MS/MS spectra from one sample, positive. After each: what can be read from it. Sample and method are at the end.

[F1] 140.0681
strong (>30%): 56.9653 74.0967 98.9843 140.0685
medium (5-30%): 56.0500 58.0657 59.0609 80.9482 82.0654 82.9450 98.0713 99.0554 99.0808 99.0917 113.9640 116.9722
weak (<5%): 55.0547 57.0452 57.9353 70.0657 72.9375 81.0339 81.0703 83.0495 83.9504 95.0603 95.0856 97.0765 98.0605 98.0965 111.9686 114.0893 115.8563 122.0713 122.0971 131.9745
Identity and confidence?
Small ions: 99.0554 C4H7N2O+, 98.0713 C4H8N3+, 98.0605 C5H8NO+, 58.0657 C3H8N+, 56.0500 C3H6N+. No confident formula. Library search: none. It comes off at 4.2 min.

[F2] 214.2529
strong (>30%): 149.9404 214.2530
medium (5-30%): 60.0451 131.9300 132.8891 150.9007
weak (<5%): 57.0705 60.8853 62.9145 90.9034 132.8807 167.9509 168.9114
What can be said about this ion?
Best ion formula, uncertain: C14H32N+. It comes off at 4.3 min.

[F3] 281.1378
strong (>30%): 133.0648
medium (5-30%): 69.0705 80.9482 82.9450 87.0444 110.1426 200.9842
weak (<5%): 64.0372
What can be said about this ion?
Best ion formula, uncertain: C15H21O5+. It comes off at 4.3 min.
Peaks:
133.0648 C9H9O+ (C6H12O4 lost)
87.0444 C4H7O2+ (C11H14O3 lost)
69.0705 C5H9+

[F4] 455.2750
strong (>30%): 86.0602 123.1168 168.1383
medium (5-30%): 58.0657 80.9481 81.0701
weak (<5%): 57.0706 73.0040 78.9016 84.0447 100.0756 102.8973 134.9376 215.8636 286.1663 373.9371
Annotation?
Tentatively the lipid LPG O-15:1 (C21H43O8P, [M+H]+). A better scan would help confirm this. It comes off at 4.3 min.
Peaks:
123.1168 C9H15+
81.0701 C6H9+

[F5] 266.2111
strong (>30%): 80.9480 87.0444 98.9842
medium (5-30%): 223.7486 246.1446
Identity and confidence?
Best ion formula, uncertain: C16H28NO2+. This ion alone may not settle the call. Some main peaks are unassigned, so the spectrum may be mixed. It comes off at 4.3 min.

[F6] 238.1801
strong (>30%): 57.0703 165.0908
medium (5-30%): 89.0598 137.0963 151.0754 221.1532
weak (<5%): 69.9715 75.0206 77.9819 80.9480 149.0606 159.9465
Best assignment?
[M+NH4]+ of C14H20O2; best candidate, uncertain: 2,6-Di-tert-butyl-1,4-benzoquinone, CC(C)(C)C1=CC(=O)C=C(C(C)(C)C)C1=O. It comes off at 4.3 min.
Peaks:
221.1532 C14H21O2+ (NH3 lost)
165.0908 C10H13O2+ (C4H11N lost)
151.0754 C9H11O2+ (C5H13N lost)
137.0963 C9H13O+ (C5H11NO lost)
57.0703 C4H9+ (C10H15NO2 lost)
Structure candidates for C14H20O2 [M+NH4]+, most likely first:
2,6-Di-tert-butyl-1,4-benzoquinone, CC(C)(C)C1=CC(=O)C=C(C(C)(C)C)C1=O, p=0.61
CC(C)(C)C1=CC(=O)C(C(C)(C)C)=CC1=O, p=0.12
not listed, p=0.27

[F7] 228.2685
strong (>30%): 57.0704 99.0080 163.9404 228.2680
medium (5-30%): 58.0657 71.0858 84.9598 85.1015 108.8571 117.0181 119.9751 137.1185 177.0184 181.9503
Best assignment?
The ion is C15H34N+. It comes off at 4.3 min.

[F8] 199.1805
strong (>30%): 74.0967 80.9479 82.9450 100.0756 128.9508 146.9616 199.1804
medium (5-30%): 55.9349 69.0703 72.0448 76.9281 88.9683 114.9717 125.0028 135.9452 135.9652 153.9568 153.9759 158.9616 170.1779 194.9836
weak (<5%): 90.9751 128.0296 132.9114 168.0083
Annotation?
Best ion formula, uncertain: C11H23N2O+. Some main peaks are unassigned, so the spectrum may be mixed. It comes off at 4.4 min.

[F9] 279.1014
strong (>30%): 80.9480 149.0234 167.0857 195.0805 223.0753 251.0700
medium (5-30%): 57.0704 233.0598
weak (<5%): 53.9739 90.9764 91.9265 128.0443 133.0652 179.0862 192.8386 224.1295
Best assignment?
Ion C18H15O3+, likely [M+H]+ of C18H14O3; structure open. It comes off at 4.4 min.
Peaks:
251.0700 C16H11O3+ (C2H4 lost)
233.0598 C16H9O2+ (C2H6O lost)
223.0753 C15H11O2+ (C3H4O lost)
195.0805 C14H11O+ (C4H4O2 lost)
179.0862 C14H11+ (C4H4O3 lost)
167.0857 C13H11+ (C5H4O3 lost)
149.0234 C8H5O3+ (C10H10 lost)
133.0652 C9H9O+ (C9H6O2 lost)
Structure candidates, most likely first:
2-ethoxy-3-phenylnaphthalene-1,4-dione, CCOC1=C(c2ccccc2)C(=O)c2ccccc2C1=O as [M+H]+, p=0.49
2-ethoxy-6-phenylnaphthalene-1,4-dione, CCOC1=CC(=O)c2cc(-c3ccccc3)ccc2C1=O as [M+H]+, p=0.07
ethyl 2-[3-(2-hydroxyphenyl)prop-2-enoyl]benzoate, CCOC(=O)c1ccccc1C(=O)C=Cc1ccccc1O as [M+H-H2O]+, p=0.04
CCOC1=C(c2ccccc2)C(=O)C(=O)c2ccccc21 as [M+H]+ (in silico), p=0.03
not listed, p=0.37

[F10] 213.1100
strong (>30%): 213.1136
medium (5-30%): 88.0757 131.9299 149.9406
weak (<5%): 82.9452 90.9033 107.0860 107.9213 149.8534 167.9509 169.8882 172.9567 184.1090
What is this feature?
Reads as inorganic or metal-containing ion. It comes off at 4.4 min.

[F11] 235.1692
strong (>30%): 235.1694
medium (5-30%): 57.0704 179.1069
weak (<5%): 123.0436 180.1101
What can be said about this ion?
Likely 3,5-Ditert-butyl-4-hydroxybenzaldehyde, CC(C)(C)c1cc(C=O)cc(C(C)(C)C)c1O (C15H22O2, [M+H]+). It comes off at 4.4 min.
Peaks:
235.1694 precursor
179.1069 C11H15O2+ from *c1cc(C=O)cc(C(C)(C)C)c1O
123.0436 C7H7O2+ (C8H16 lost)
57.0704 C4H9+ from *C(C)(C)C
Structure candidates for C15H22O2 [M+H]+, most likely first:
3,5-Ditert-butyl-4-hydroxybenzaldehyde, CC(C)(C)c1cc(C=O)cc(C(C)(C)C)c1O, p=0.88
3,5-Di-tert-butylsalicylaldehyde, CC(C)(C)c1cc(C=O)c(O)c(C(C)(C)C)c1, p=0.06
not listed, p=0.06

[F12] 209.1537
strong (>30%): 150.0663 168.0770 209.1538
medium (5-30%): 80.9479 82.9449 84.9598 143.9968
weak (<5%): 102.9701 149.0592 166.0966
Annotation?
The ion is C13H21O2+. A better scan would help confirm this. It comes off at 4.4 min.

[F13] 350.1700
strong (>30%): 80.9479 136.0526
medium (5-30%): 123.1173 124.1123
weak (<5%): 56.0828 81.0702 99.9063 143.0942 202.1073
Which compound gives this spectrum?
Small ions: 124.1123 C8H14N+, 123.1173 C9H15+. No confident formula. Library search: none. It comes off at 4.4 min.

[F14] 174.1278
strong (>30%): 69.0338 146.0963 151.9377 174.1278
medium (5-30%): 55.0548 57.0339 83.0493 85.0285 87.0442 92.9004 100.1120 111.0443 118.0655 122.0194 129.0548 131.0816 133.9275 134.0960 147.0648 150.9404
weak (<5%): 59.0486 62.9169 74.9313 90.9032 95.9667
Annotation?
Best ion formula, uncertain: C12H16N+. This ion alone may not settle the call. It comes off at 4.5 min.

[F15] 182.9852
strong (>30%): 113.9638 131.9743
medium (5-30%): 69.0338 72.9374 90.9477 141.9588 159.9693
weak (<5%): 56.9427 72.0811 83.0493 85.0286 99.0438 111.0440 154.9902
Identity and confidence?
Reads as inorganic or metal-containing ion. It comes off at 4.5 min.

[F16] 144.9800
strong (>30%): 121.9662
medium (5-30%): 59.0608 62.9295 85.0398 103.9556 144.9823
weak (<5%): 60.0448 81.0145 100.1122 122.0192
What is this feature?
No confident formula. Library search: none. It comes off at 4.5 min.

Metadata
MS platform: Q Exactive
Method: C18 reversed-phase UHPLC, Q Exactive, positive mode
Run type: blank
Project: EMP 500 Metabolomics
